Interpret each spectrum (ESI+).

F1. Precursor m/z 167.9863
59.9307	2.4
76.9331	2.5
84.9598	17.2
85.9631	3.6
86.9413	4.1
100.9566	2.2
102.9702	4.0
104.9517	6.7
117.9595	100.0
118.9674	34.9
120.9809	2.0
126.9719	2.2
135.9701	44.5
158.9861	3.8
Likely inorganic or metal-containing ion. Eluted at 10.3 min.

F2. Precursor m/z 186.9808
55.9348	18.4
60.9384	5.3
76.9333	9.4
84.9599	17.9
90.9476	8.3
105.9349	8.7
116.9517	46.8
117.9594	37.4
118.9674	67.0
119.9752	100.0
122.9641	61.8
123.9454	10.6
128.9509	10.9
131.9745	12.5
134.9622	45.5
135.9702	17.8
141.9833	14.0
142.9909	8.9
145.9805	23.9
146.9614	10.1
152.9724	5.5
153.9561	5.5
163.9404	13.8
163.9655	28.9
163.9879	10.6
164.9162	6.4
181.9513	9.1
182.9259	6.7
Likely inorganic or metal-containing ion. Eluted at 10.3 min.

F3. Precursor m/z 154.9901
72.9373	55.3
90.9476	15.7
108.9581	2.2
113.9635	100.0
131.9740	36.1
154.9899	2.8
Likely inorganic or metal-containing ion. Eluted at 10.3 min.

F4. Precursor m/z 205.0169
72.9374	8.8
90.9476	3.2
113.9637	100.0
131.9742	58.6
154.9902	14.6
Likely inorganic or metal-containing ion. Eluted at 10.3 min.

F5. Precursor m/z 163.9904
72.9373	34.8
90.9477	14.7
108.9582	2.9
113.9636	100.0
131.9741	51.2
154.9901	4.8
Likely inorganic or metal-containing ion. Eluted at 10.3 min.

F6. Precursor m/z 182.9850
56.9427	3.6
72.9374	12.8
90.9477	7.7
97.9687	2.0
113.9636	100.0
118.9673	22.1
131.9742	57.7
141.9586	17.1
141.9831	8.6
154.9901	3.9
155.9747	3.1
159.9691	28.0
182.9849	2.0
Likely inorganic or metal-containing ion. Eluted at 10.3 min.

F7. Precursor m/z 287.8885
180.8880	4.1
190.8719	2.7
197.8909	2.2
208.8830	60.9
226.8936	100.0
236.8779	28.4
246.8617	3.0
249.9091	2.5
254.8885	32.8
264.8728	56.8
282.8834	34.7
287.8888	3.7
Likely inorganic or metal-containing ion. Eluted at 10.3 min.

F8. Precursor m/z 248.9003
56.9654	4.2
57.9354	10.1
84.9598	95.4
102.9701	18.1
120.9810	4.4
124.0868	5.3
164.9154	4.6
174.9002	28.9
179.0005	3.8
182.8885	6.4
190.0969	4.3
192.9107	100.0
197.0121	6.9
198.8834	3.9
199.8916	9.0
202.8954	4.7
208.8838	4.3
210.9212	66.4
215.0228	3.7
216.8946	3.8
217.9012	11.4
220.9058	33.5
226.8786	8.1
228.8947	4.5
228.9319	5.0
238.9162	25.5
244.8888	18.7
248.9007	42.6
Likely inorganic or metal-containing ion. Eluted at 10.3 min.

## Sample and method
MS platform: Q Exactive
Sample: run type: blank
Title: Bacteriophage
Keywords: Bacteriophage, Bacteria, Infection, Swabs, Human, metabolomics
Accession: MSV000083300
